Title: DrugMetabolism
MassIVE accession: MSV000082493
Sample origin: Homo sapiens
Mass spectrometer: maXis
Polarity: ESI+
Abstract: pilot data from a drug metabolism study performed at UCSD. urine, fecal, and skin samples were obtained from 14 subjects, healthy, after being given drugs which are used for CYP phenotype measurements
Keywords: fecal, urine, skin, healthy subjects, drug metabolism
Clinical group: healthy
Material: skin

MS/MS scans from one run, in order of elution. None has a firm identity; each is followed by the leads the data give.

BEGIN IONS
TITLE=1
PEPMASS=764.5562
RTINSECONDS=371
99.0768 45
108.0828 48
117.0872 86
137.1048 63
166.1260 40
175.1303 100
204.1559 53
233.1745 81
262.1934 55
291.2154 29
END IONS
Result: Tentative composition C42H79NNaO9+. Another ion of the same compound would help confirm this. Some main peaks are unassigned, so the spectrum may be mixed.

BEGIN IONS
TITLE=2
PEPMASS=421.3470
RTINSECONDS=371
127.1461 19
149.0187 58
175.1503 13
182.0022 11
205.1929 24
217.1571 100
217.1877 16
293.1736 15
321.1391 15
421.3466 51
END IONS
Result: Tentative composition C30H45O+. This scan alone may not settle the call.

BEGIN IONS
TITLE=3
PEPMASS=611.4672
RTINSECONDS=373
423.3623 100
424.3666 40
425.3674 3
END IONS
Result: Ion C39H63O5+, likely [M+H]+ of C39H62O5; structure open. (p = 0.86).
Assigned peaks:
- 423.3623: C30H47O+

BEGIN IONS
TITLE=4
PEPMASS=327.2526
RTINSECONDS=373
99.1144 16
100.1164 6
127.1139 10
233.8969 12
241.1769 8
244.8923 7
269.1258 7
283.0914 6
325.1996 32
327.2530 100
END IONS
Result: Tentative composition C19H35O4+. This scan alone may not settle the call.

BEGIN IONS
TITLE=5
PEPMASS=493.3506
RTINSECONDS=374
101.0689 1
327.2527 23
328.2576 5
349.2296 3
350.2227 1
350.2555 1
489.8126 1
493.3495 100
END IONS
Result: Tentative composition C27H50NaO6+.
Assigned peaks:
- 493.3495: precursor
- 327.2527: C19H35O4+

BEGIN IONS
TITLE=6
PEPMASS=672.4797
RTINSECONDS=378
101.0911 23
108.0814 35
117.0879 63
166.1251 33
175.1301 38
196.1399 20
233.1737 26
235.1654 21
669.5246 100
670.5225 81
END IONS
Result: By mass alone: 108.0814 C7H10N+.

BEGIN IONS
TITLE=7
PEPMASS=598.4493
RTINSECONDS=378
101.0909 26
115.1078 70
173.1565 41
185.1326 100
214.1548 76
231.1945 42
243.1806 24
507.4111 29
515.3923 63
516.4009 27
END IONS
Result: Tentative composition C30H64NO10+. This scan alone may not settle the call. (p = 0.74).
Assigned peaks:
- 515.3923: C29H55O7+ loss of CH9NO3
- 231.1945: C13H27O3+
- 185.1326: C14H17+

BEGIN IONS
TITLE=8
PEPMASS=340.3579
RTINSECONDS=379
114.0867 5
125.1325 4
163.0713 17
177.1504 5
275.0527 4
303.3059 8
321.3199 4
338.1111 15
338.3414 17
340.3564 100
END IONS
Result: Tentative composition C22H46NO+. This scan alone may not settle the call.

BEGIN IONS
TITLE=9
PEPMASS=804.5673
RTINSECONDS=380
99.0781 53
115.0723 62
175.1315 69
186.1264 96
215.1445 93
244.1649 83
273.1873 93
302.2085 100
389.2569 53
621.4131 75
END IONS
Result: Tentative composition C45H79N3O7P+. Another ion of the same compound would help confirm this. (p = 0.53).
Assigned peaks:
- 244.1649: C11H22N3O3+
- 186.1264: C13H16N+
- 175.1315: C9H19O3+

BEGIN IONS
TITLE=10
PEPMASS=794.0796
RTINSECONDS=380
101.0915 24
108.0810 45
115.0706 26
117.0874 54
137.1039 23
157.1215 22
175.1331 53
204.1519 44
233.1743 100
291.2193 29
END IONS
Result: By mass alone: 108.0810 C7H10N+.

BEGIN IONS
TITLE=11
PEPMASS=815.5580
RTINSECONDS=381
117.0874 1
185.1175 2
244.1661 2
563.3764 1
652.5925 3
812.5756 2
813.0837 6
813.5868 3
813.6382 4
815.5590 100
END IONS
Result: Tentative composition C46H81NaO8P+. Another ion of the same compound would help confirm this.

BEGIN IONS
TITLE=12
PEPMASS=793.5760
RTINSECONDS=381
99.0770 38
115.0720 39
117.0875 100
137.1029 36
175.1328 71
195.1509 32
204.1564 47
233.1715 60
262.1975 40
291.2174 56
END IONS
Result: Tentative composition C46H82O8P+. Another ion of the same compound would help confirm this. Some main peaks are unassigned, so the spectrum may be mixed.

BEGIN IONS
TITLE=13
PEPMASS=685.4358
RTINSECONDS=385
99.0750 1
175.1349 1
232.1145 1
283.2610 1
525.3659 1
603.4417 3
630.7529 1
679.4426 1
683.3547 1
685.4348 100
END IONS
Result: Composition C42H63NaO4P+; not identified further. Another ion of the same compound would help confirm this.

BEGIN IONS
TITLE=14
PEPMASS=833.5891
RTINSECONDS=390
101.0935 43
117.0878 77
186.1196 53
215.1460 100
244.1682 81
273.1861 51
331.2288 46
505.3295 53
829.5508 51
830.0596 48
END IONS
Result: Tentative composition C48H83NO8P+. What was isolated is the M+1 isotope of that ion.

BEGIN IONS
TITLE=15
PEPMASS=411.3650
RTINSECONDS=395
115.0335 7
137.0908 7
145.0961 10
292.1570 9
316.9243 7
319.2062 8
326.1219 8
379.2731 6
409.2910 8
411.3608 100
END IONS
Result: Tentative composition C29H47O+. This scan alone may not settle the call.

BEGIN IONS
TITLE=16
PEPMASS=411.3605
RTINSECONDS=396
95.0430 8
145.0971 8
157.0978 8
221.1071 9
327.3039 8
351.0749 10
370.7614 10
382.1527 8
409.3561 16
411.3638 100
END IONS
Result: Tentative composition C29H47O+. This scan alone may not settle the call.

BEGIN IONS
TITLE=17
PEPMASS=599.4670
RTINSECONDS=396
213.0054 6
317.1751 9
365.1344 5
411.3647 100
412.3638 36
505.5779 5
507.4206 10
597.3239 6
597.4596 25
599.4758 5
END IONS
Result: Tentative composition C38H63O5+. This scan alone may not settle the call. (p = 0.72).
Assigned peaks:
- 507.4206: C35H55O2+ loss of C3H8O3
- 411.3647: C29H47O+
- 317.1751: C19H25O4+
Ranked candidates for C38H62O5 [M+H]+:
- CCC(CCC(C)C1CCC2C3C(=O)C=C4CC(OC(=O)CCCCCCCC(=O)O)CCC4(C)C3CCC12C)C(C)C (in silico) (10%)
- something else (90%)

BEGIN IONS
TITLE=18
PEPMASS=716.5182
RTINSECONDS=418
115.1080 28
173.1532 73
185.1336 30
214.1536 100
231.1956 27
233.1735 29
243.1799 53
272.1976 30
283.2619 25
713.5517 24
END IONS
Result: Unassigned.

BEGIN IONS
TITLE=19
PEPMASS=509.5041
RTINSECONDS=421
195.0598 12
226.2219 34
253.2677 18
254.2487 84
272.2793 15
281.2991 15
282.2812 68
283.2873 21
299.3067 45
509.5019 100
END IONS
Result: Composition C32H65N2O2+; not identified further. This scan alone may not settle the call.

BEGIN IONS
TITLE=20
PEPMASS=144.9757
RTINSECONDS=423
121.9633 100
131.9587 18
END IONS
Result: Reads as inorganic or metal-containing ion. (p = 0.80)

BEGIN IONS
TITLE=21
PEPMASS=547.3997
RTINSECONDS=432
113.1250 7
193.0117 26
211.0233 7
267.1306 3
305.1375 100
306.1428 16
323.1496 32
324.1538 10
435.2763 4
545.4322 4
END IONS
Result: Ion C33H55O6+, likely [M+H]+ of C33H54O6; structure open. (p = 0.94).
Assigned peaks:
- 323.1496: C17H23O6+
- 305.1375: C17H21O5+
- 211.0233: C9H7O6+
- 193.0117: C9H5O5+
Ranked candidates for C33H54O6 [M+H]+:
- Tris(2-ethylhexyl)trimellitate, CCCCC(CC)COC(=O)c1ccc(C(=O)OCC(CC)CCCC)c(C(=O)OCC(CC)CCCC)c1 (30%)
- trioctyl benzene-1,2,4-tricarboxylate, CCCCCCCCOC(=O)c1ccc(C(=O)OCCCCCCCC)c(C(=O)OCCCCCCCC)c1 (14%)
- tris(6-methylheptyl) benzene-1,2,4-tricarboxylate, CC(C)CCCCCOC(=O)c1ccc(C(=O)OCCCCCC(C)C)c(C(=O)OCCCCCC(C)C)c1 (9%)
- trioctan-2-yl benzene-1,2,4-tricarboxylate, CCCCCCC(C)OC(=O)c1ccc(C(=O)OC(C)CCCCCC)c(C(=O)OC(C)CCCCCC)c1 (4%)
- something else (43%)

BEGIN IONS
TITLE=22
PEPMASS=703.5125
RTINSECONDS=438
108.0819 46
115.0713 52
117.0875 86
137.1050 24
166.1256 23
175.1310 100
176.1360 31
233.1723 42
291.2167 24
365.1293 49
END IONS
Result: By mass alone: 108.0819 C7H10N+.

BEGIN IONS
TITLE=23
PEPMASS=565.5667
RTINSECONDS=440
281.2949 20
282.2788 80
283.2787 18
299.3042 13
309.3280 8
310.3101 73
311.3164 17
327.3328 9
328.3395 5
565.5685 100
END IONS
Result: [M+H]+ of C36H72N2O2; probably N-[2-(hexadecanoylamino)ethyl]octadecanamide, CCCCCCCCCCCCCCCCCC(=O)NCCNC(=O)CCCCCCCCCCCCCCC or a near isomer. (p = 0.72).
Assigned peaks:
- 565.5685: precursor
- 327.3328: C20H43N2O+
- 310.3101: C20H40NO+
- 309.3280: C20H41N2+
- 299.3042: C18H39N2O+
- 282.2788: C18H36NO+
- 281.2949: C18H37N2+
Ranked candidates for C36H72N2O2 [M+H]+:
- N-[2-(hexadecanoylamino)ethyl]octadecanamide, CCCCCCCCCCCCCCCCCC(=O)NCCNC(=O)CCCCCCCCCCCCCCC (72%)
- something else (28%)

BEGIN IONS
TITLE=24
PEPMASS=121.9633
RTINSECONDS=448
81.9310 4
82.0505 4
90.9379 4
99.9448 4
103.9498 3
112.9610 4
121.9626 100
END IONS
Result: Reads as inorganic or metal-containing ion. This scan alone may not settle the call. (p = 0.76)

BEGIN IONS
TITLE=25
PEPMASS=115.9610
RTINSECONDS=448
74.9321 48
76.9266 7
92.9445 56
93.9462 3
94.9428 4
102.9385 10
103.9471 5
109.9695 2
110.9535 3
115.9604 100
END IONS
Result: Reads as inorganic or metal-containing ion. (p = 0.80)

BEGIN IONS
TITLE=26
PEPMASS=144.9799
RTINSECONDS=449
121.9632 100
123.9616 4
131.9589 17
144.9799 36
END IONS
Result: Reads as inorganic or metal-containing ion. This scan alone may not settle the call. (p = 0.76)

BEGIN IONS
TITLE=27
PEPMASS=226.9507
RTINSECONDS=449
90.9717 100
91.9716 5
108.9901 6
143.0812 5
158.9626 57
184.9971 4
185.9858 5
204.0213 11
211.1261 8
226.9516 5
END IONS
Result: Reads as inorganic or metal-containing ion. (p = 0.80)

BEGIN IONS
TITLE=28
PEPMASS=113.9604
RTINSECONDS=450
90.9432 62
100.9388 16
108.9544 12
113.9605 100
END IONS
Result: Reads as inorganic or metal-containing ion. (p = 0.80)

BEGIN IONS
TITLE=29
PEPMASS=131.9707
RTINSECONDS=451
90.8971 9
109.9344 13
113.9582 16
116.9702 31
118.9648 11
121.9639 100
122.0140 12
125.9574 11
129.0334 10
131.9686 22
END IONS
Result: Reads as inorganic or metal-containing ion. (p = 0.80)

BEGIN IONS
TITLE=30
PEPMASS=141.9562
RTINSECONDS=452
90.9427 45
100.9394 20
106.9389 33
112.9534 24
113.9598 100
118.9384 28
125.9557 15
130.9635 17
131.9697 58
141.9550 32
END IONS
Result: Reads as inorganic or metal-containing ion. (p = 0.80)

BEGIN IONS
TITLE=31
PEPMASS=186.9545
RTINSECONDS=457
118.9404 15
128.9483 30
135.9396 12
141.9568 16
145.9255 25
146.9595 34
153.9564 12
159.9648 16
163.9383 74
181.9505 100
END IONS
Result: Reads as inorganic or metal-containing ion. (p = 0.80)

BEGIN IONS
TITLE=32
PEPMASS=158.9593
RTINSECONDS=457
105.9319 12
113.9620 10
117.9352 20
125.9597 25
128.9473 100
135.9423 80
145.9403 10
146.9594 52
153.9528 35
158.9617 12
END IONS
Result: Reads as inorganic or metal-containing ion. (p = 0.80)
